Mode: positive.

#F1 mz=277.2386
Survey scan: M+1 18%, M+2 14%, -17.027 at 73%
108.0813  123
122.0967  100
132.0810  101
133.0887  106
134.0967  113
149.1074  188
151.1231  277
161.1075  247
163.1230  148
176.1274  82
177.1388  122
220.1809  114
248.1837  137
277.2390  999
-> Small ions: 163.1230 C10H15N2+, 161.1075 C10H13N2+, 151.1231 C9H15N2+, 149.1074 C9H13N2+, 132.0810 C9H10N+, 108.0813 C7H10N+. Candidate ion formulas, none certain: C16H29N4+ (score 0.46, explains 78%). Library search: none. Observed at 1146 s. CE 40.

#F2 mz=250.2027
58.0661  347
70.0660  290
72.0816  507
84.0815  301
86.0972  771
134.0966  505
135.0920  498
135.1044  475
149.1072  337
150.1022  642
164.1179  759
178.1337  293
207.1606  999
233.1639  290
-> Small ions: 86.0972 C5H12N+, 72.0816 C4H10N+, 58.0661 C3H8N+. Commonly read as 86.0972 (leucine or isoleucine immonium), though other structures fit. No formula scored well. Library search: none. The spectrum may be mixed. Observed at 1146 s. CE 40.

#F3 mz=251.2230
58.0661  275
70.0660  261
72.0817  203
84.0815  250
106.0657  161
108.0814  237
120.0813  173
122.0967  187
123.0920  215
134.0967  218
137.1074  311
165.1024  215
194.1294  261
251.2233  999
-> Tentative composition C14H27N4+. Another ion of the same compound would help confirm this. The spectrum may be mixed. Observed at 1146 s. CE 40.
Peak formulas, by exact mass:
251.2233: precursor
137.1074: C8H13N2+
123.0920: C7H11N2+
120.0813: C8H10N+
108.0814: C7H10N+
106.0657: C7H8N+
84.0815: C5H10N+
72.0817: C4H10N+
70.0660: C4H8N+
58.0661: C3H8N+

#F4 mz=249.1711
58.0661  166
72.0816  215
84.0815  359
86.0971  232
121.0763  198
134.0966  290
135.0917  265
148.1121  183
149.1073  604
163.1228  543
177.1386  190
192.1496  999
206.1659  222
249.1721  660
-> Small ions: 149.1073 C9H13N2+, 148.1121 C10H14N+, 121.0763 C7H9N2+, 86.0971 C5H12N+, 84.0815 C5H10N+, 72.0816 C4H10N+, 58.0661 C3H8N+. Commonly read as 86.0971 (leucine or isoleucine immonium), 84.0815 (lysine or pipecolate immonium), though other structures fit. No formula scored well. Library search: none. The spectrum may be mixed. Observed at 1146 s. CE 40.

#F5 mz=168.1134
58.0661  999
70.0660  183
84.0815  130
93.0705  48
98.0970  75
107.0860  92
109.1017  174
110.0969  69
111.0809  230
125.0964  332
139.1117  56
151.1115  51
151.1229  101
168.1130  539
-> Tentative composition C8H14N3O+. The spectrum may be mixed. Observed at 1146 s. CE 40.
Peak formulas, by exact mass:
168.1130: precursor
111.0809: C7H11O+
110.0969: C7H12N+
98.0970: C6H12N+
93.0705: C7H9+
84.0815: C5H10N+
70.0660: C4H8N+
58.0661: C3H8N+

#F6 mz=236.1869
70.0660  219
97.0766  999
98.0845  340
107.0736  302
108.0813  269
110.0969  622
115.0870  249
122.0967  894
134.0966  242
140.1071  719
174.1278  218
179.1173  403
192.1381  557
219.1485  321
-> Small ions: 97.0766 C5H9N2+. Candidate ion formulas, none certain: C12H22N5+ (score 0.29, explains 89%). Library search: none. The spectrum may be mixed. Observed at 1146 s. CE 40.

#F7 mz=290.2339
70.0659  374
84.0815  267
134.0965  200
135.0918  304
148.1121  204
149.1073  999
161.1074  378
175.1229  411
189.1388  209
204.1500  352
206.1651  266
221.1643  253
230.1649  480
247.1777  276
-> Small ions: 161.1074 C10H13N2+, 149.1073 C9H13N2+, 84.0815 C5H10N+, 70.0659 C4H8N+. Commonly read as 84.0815 (lysine or pipecolate immonium), 70.0659 (proline immonium), though other structures fit. No formula scored well. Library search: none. The spectrum may be mixed. Observed at 1146 s. CE 40.

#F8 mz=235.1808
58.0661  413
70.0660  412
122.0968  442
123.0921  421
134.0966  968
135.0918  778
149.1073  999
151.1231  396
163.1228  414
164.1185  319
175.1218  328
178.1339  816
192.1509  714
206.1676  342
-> Small ions: 164.1185 C9H14N3+, 151.1231 C9H15N2+, 149.1073 C9H13N2+, 123.0921 C7H11N2+, 70.0660 C4H8N+, 58.0661 C3H8N+. Commonly read as 70.0660 (proline immonium), though other structures fit. No formula scored well. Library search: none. The spectrum may be mixed. Observed at 1146 s. CE 40.

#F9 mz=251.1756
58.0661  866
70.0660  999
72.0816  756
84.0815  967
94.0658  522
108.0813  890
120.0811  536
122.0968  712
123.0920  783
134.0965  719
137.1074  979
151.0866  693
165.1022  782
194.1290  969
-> Small ions: 137.1074 C8H13N2+, 123.0920 C7H11N2+, 120.0811 C8H10N+, 108.0813 C7H10N+, 94.0658 C6H8N+, 84.0815 C5H10N+, 72.0816 C4H10N+, 70.0660 C4H8N+, 58.0661 C3H8N+. Commonly read as 120.0811 (phenylalanine immonium), 84.0815 (lysine or pipecolate immonium), 70.0660 (proline immonium), though other structures fit. No formula scored well. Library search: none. The spectrum may be mixed. Observed at 1146 s. CE 40.

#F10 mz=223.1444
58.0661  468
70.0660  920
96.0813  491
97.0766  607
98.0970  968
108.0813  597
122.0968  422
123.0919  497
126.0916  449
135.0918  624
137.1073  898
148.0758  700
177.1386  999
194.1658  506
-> Tentative composition C12H19N2O2+. The spectrum may be mixed. Observed at 1146 s. CE 40.
Peak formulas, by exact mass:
177.1386: C11H17N2+
148.0758: C9H10NO+
137.1073: C8H13N2+
126.0916: C7H12NO+
123.0919: C7H11N2+
108.0813: C7H10N+
98.0970: C6H12N+
97.0766: C5H9N2+
96.0813: C6H10N+
70.0660: C4H8N+
58.0661: C3H8N+

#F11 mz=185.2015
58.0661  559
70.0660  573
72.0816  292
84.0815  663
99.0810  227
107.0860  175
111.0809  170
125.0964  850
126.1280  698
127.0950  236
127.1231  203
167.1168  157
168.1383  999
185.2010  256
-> Precursor loses C3H9N to 126.1280. Small ions: 127.1231 C7H15N2+, 126.1280 C8H16N+, 84.0815 C5H10N+, 72.0816 C4H10N+, 70.0660 C4H8N+, 58.0661 C3H8N+. Commonly read as 84.0815 (lysine or pipecolate immonium), 70.0660 (proline immonium), though other structures fit. No formula scored well. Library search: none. The spectrum may be mixed. Observed at 1147 s. CE 40.

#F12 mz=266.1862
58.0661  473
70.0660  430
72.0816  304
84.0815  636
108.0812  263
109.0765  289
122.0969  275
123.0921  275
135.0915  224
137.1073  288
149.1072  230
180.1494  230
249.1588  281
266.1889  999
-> Candidate ion formulas, none certain: C14H24N3O2+ (score 0.94, explains 73%). If right, neutral C14H23N3O2, [M+H]+. Under C14H24N3O2+: fragment formulas: 149.1072 C9H13N2+, 137.1073 C8H13N2+, 123.0921 C7H11N2+, 109.0765 C6H9N2+, 108.0812 C7H10N+, 84.0815 C5H10N+, 72.0816 C4H10N+, 70.0660 C4H8N+, 58.0661 C3H8N+. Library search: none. The spectrum may be mixed. Observed at 1148 s. CE 40.

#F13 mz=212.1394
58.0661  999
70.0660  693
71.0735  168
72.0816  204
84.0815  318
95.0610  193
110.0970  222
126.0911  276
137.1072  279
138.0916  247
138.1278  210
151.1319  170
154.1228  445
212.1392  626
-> Tentative composition C10H18N3O2+. Another ion of the same compound would help confirm this. The spectrum may be mixed. Observed at 1148 s. CE 40.
Peak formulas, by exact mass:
212.1392: precursor
154.1228: C9H16NO+
138.1278: C9H16N+
138.0916: C8H12NO+
137.1072: C8H13N2+
126.0911: C7H12NO+
110.0970: C7H12N+
95.0610: C5H7N2+
84.0815: C5H10N+
72.0816: C4H10N+
70.0660: C4H8N+
58.0661: C3H8N+

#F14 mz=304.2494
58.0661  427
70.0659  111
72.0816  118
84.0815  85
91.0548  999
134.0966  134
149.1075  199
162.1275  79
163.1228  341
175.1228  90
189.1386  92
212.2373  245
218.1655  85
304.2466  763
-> Small ions: 149.1075 C9H13N2+, 91.0548 C7H7+, 84.0815 C5H10N+, 72.0816 C4H10N+, 70.0659 C4H8N+, 58.0661 C3H8N+. Commonly read as 91.0548 (benzyl or tropylium), though other structures fit. No formula scored well. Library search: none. The spectrum may be mixed. Observed at 1148 s. CE 40.

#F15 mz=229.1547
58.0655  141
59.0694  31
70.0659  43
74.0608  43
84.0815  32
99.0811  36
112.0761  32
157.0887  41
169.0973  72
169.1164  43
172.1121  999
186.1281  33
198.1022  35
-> Ion formula C11H21N2O3+; adduct and structure open. Another ion of the same compound would help confirm this. The spectrum may be mixed. Observed at 1148 s. CE 40.

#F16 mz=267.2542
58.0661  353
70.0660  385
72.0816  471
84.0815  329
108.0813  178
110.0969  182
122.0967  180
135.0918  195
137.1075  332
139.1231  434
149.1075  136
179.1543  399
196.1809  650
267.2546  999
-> Small ions: 139.1231 C8H15N2+, 137.1075 C8H13N2+, 110.0969 C7H12N+, 108.0813 C7H10N+, 84.0815 C5H10N+, 72.0816 C4H10N+, 70.0660 C4H8N+, 58.0661 C3H8N+. Commonly read as 84.0815 (lysine or pipecolate immonium), 70.0660 (proline immonium), though other structures fit. Candidate ion formulas, none certain: C15H31N4+ (score 0.40, explains 82%). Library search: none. The spectrum may be mixed. Observed at 1149 s. CE 40.

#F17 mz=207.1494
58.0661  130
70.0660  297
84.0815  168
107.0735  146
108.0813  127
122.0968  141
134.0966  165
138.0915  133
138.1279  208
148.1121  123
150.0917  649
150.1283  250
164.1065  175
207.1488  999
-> Small ions: 150.1283 C10H16N+, 148.1121 C10H14N+, 138.1279 C9H16N+, 108.0813 C7H10N+, 84.0815 C5H10N+, 70.0660 C4H8N+, 58.0661 C3H8N+. Commonly read as 84.0815 (lysine or pipecolate immonium), 70.0660 (proline immonium), though other structures fit. No formula scored well. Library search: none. The spectrum may be mixed. Observed at 1149 s. CE 40.

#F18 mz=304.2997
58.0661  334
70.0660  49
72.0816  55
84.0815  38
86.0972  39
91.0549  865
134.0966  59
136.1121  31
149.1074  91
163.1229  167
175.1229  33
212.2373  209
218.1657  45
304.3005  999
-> [M]+ of C21H38N; probably Benzododecinium, CCCCCCCCCCCC[N+](C)(C)Cc1ccccc1 or a near isomer. The spectrum may be mixed. Observed at 1150 s. CE 40.
Peak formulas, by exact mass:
304.3005: precursor
212.2373: C14H30N+
91.0549: C7H7+
86.0972: C5H12N+
84.0815: C5H10N+
72.0816: C4H10N+
70.0660: C4H8N+
58.0661: C3H8N+
Possible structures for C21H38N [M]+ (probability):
Benzododecinium, CCCCCCCCCCCC[N+](C)(C)Cc1ccccc1 (0.89)
none of these (0.11)

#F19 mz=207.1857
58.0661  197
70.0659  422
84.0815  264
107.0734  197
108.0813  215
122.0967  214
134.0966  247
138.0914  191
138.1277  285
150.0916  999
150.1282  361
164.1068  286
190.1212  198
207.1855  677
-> Tentative composition C13H23N2+. The call may need more than this one scan. The spectrum may be mixed. Observed at 1150 s. CE 40.
Peak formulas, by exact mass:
207.1855: precursor
150.1282: C10H16N+
138.1277: C9H16N+
108.0813: C7H10N+
107.0734: C7H9N+•
84.0815: C5H10N+
70.0659: C4H8N+
58.0661: C3H8N+

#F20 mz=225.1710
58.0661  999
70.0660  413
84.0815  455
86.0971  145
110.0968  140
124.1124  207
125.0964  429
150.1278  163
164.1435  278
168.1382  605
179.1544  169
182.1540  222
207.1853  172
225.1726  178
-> Small ions: 164.1435 C11H18N+, 150.1278 C10H16N+, 124.1124 C8H14N+, 110.0968 C7H12N+, 86.0971 C5H12N+, 84.0815 C5H10N+, 70.0660 C4H8N+, 58.0661 C3H8N+. Commonly read as 84.0815 (lysine or pipecolate immonium), 70.0660 (proline immonium), though other structures fit. Candidate ion formulas, none certain: C11H21N4O+ (score 0.48, explains 88%). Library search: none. The spectrum may be mixed. Observed at 1150 s. CE 40.

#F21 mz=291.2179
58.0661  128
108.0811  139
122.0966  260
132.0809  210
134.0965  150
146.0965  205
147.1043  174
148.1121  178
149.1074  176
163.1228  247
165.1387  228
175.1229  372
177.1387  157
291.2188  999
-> Small ions: 165.1387 C10H17N2+, 149.1074 C9H13N2+, 148.1121 C10H14N+, 146.0965 C10H12N+, 132.0809 C9H10N+, 108.0811 C7H10N+, 58.0661 C3H8N+. No formula scored well. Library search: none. The spectrum may be mixed. Observed at 1150 s. CE 40.

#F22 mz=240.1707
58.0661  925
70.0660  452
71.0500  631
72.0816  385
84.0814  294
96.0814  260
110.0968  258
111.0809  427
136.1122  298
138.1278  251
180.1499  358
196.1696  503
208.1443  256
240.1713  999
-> Precursor loses C2H4O2 to 180.1499. Small ions: 138.1278 C9H16N+, 136.1122 C9H14N+, 110.0968 C7H12N+, 96.0814 C6H10N+, 84.0814 C5H10N+, 72.0816 C4H10N+, 71.0500 C4H7O+, 70.0660 C4H8N+, 58.0661 C3H8N+. Commonly read as 84.0814 (lysine or pipecolate immonium), 70.0660 (proline immonium), though other structures fit. No formula scored well. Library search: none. The spectrum may be mixed. Observed at 1150 s. CE 40.

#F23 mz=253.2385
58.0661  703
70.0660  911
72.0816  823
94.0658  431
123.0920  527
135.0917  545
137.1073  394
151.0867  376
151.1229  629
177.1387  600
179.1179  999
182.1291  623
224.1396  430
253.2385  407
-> Small ions: 151.1229 C9H15N2+, 137.1073 C8H13N2+, 123.0920 C7H11N2+, 94.0658 C6H8N+, 72.0816 C4H10N+, 70.0660 C4H8N+, 58.0661 C3H8N+. Commonly read as 70.0660 (proline immonium), though other structures fit. No formula scored well. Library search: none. The spectrum may be mixed. Observed at 1150 s. CE 40.

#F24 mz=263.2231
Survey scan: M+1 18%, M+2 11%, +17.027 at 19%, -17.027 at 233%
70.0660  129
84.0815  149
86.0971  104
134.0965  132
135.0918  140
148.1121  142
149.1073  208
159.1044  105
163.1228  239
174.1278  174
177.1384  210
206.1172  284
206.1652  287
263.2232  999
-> Tentative composition C15H27N4+. Another ion of the same compound would help confirm this. Observed at 1151 s. CE 40.
Peak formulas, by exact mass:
263.2232: precursor
206.1652: C12H20N3+
174.1278: C12H16N+
159.1044: C11H13N+•
149.1073: C9H13N2+
148.1121: C10H14N+
86.0971: C5H12N+
84.0815: C5H10N+
70.0660: C4H8N+

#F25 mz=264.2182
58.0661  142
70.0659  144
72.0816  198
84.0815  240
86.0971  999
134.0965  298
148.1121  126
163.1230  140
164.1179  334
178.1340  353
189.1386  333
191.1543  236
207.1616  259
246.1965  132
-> Small ions: 163.1230 C10H15N2+, 86.0971 C5H12N+, 72.0816 C4H10N+, 58.0661 C3H8N+. Commonly read as 86.0971 (leucine or isoleucine immonium), though other structures fit. No formula scored well. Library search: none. The spectrum may be mixed. Observed at 1151 s. CE 40.

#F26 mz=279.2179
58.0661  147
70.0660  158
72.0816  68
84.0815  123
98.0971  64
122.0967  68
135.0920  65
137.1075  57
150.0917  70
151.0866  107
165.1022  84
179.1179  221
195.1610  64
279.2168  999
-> Small ions: 137.1075 C8H13N2+, 98.0971 C6H12N+, 84.0815 C5H10N+, 72.0816 C4H10N+, 70.0660 C4H8N+, 58.0661 C3H8N+. Commonly read as 84.0815 (lysine or pipecolate immonium), 70.0660 (proline immonium), though other structures fit. Candidate ion formulas, none certain: C15H27N4O+ (score 0.42, explains 91%). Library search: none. The spectrum may be mixed. Observed at 1152 s. CE 40.

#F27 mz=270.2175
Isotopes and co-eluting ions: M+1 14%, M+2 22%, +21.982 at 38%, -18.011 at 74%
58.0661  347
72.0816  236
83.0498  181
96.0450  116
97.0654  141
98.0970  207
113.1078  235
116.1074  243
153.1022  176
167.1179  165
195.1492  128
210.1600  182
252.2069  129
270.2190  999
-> Precursor loses H2O to 252.2069. Candidate ion formulas, none certain: C14H28N3O2+ (score 0.85, explains 81%). If right, neutral C14H27N3O2, [M+H]+. Under C14H28N3O2+: assigned ions: 195.1492 C11H19N2O+, 167.1179 C9H15N2O+, 153.1022 C8H13N2O+, 116.1074 C6H14NO+, 113.1078 C6H13N2+, 98.0970 C6H12N+, 97.0654 C6H9O+, 96.0450 C5H6NO+, 83.0498 C5H7O+, 72.0816 C4H10N+, 58.0661 C3H8N+. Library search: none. Observed at 1152 s. CE 40.

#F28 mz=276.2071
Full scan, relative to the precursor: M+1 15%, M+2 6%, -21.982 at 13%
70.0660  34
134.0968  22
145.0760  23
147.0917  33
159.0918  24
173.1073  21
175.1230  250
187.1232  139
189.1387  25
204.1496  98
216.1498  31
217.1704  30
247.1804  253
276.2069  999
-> Small ions: 159.0918 C10H11N2+, 147.0917 C9H11N2+, 145.0760 C9H9N2+, 70.0660 C4H8N+. No formula scored well. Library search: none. Observed at 1153 s. CE 40.

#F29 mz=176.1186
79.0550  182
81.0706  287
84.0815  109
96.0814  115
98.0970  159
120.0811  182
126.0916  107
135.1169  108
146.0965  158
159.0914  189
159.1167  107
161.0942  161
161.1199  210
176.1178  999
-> Small ions: 146.0965 C10H12N+, 135.1169 C10H15+, 120.0811 C8H10N+, 96.0814 C6H10N+, 81.0706 C6H9+, 79.0550 C6H7+. Commonly read as 120.0811 (phenylalanine immonium), though other structures fit. No formula scored well. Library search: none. The spectrum may be mixed. Observed at 1154 s. CE 40.

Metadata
Organism or sample type: Mus musculus
MS platform: Thermo Q Exactive Plus Orbitrap
Study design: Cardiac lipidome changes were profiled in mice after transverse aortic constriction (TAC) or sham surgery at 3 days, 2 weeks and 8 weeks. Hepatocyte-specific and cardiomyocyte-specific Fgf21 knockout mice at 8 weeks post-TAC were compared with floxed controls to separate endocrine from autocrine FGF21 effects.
Treatment: sham surgery (control)
Time: 8 weeks post-surgery
Method: positive ion mode, reversed phase C18
Genotype: Fgf21 floxed control (wild type)
Material: heart
Study: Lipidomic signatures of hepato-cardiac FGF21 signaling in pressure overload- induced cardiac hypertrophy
